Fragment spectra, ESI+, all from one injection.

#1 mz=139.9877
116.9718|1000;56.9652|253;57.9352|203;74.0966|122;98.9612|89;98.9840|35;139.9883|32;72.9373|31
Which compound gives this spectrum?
Likely inorganic or metal-containing ion. RT = 4.7 min

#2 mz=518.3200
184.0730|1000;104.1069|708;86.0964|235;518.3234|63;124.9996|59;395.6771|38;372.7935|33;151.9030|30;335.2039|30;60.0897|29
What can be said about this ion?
By mass alone: 104.1069 C5H14NO+, 86.0964 C5H12N+. Possible markers: 104.1069 (choline). Formula: undetermined. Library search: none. RT = 4.8 min

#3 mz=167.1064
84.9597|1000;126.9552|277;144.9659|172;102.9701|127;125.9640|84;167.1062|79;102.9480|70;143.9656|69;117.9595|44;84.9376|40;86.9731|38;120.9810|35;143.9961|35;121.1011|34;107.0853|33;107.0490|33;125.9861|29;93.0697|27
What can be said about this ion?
Tentative composition C10H15O2+. The call may need more than this one scan. Much of the strong signal is not assigned to this ion. RT = 4.8 min

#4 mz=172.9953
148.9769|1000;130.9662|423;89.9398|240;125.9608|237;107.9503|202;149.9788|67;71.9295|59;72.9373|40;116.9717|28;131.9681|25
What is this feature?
Likely inorganic or metal-containing ion. RT = 4.8 min

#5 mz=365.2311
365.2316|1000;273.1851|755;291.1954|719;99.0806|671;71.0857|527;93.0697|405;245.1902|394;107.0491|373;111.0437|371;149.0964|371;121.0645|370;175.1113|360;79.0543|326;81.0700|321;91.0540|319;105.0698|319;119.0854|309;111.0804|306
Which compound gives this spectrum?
Tentatively the lipid FA 20:5;O3 methyl ester (C21H32O5, [M+H]+). A better scan would help confirm this. RT = 4.8 min.
Peak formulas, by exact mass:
- m/z 365.2316 C21H33O5+ precursor
- m/z 291.1954 C18H27O3+ (loss of C3H6O2)
- m/z 273.1851 C18H25O2+ (loss of C3H8O3)
- m/z 245.1902 C17H25O+ (loss of C4H8O4)
- m/z 175.1113 C12H15O+ (loss of C9H18O4)
- m/z 149.0964 C10H13O+
- m/z 121.0645 C8H9O+
- m/z 119.0854 C9H11+
- m/z 111.0804 C7H11O+
- m/z 111.0437 C6H7O2+
- m/z 107.0491 C7H7O+
- m/z 105.0698 C8H9+
- m/z 99.0806 C6H11O+
- m/z 93.0697 C7H9+
- m/z 91.0540 C7H7+
- m/z 81.0700 C6H9+
- m/z 79.0543 C6H7+
- m/z 71.0857 C5H11+

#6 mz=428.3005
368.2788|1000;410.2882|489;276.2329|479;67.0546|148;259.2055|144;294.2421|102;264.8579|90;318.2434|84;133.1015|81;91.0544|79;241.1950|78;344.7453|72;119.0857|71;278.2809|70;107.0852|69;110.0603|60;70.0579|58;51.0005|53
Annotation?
Tentative composition C23H42NO6+. RT = 4.8 min.
Peak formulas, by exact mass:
- m/z 368.2788 C21H38NO4+ (loss of C2H4O2)
- m/z 318.2434 C20H32NO2+ (loss of C3H10O4)
- m/z 294.2421 C18H32NO2+ (loss of C5H10O4)
- m/z 276.2329 C18H30NO+ (loss of C5H12O5)
- m/z 133.1015 C10H13+
- m/z 119.0857 C9H11+
- m/z 110.0603 C6H8NO+
- m/z 107.0852 C8H11+
- m/z 91.0544 C7H7+
- m/z 67.0546 C5H7+

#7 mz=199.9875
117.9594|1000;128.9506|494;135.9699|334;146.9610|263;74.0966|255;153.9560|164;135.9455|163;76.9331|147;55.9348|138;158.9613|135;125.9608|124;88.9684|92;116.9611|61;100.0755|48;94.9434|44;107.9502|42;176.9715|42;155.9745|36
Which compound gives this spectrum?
Likely inorganic or metal-containing ion. RT = 4.8 min

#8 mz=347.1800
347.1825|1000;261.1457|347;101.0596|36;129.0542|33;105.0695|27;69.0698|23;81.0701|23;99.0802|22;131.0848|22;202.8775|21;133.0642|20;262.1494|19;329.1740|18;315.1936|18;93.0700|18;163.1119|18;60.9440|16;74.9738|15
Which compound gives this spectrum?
By mass alone: 163.1119 C11H15O+, 129.0542 C6H9O3+, 105.0695 C8H9+, 101.0596 C5H9O2+, 99.0802 C6H11O+, 93.0700 C7H9+, 81.0701 C6H9+, 69.0698 C5H9+. Formula: undetermined. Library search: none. RT = 4.9 min

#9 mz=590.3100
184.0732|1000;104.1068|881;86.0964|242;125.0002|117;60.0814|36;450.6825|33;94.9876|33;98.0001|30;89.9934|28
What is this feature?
Tentative composition C28H49NO10P+. RT = 4.9 min.
Peak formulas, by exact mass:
- m/z 184.0732 C5H15NO4P+
- m/z 125.0002 C2H6O4P+
- m/z 104.1068 C5H14NO+
- m/z 86.0964 C5H12N+

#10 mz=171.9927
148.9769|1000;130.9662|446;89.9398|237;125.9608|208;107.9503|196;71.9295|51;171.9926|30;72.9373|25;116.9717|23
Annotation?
Likely inorganic or metal-containing ion. RT = 4.9 min

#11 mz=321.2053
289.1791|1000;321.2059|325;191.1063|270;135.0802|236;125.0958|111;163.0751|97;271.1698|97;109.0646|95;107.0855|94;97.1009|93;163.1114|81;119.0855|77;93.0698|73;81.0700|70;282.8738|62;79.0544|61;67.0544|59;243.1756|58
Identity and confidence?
Ion C19H29O4+, likely [M+H]+ of C19H28O4; structure open. RT = 4.9 min.
Peak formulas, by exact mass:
- m/z 321.2059 C19H29O4+ precursor
- m/z 289.1791 C18H25O3+ (loss of CH4O)
- m/z 271.1698 C18H23O2+ (loss of CH6O2)
- m/z 191.1063 C12H15O2+ (loss of C7H14O2)
- m/z 163.1114 C11H15O+ (loss of C8H14O3)
- m/z 163.0751 C10H11O2+ (loss of C9H18O2)
- m/z 135.0802 C9H11O+ (loss of C10H18O3)
- m/z 125.0958 C8H13O+ (loss of C11H16O3)
- m/z 119.0855 C9H11+
- m/z 109.0646 C7H9O+
- m/z 107.0855 C8H11+
- m/z 97.1009 C7H13+
- m/z 93.0698 C7H9+
- m/z 81.0700 C6H9+
- m/z 79.0544 C6H7+
- m/z 67.0544 C5H7+
Structure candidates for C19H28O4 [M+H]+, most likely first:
- 0.39 CCC1=C(C=CC(=O)CCCCCCCC(=O)OC)CCC1=O
- 0.04 CCC(=O)C=CC1=C(CCCCCCCC(=O)OC)C(=O)CC1
- 0.04 CCC=CC=C1C(=O)C=CC1(O)CCCCCCCC(=O)OC
- 0.53 other

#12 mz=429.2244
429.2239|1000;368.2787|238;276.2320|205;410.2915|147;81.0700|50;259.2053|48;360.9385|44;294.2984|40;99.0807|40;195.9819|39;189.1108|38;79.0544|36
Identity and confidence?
Composition C23H34NaO6+; not identified further. A better scan would help confirm this. RT = 4.9 min

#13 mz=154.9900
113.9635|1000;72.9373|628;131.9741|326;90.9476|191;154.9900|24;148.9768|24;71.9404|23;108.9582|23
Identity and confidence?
Likely inorganic or metal-containing ion. RT = 4.9 min

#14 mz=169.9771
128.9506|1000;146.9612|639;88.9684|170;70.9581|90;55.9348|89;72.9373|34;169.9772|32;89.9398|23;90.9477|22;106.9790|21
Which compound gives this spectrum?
Likely inorganic or metal-containing ion. RT = 4.9 min

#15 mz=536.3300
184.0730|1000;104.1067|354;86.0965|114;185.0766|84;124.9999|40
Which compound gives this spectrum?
By mass alone: 104.1067 C5H14NO+, 86.0965 C5H12N+. Possible markers: 104.1067 (choline). Formula: undetermined. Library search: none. RT = 5.0 min

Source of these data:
Sample origin: Mus musculus
MS platform: Q Exactive
Preparation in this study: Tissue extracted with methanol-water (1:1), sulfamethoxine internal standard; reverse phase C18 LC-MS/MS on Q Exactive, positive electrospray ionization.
This injection: sex: female; extract: methanol-water (1:1); material: kidney; method: C18 reverse phase, positive ESI, Q Exactive
Data set: ABX 3D Mouse Plates 17-21
Tags: Antibiotics, mouse models
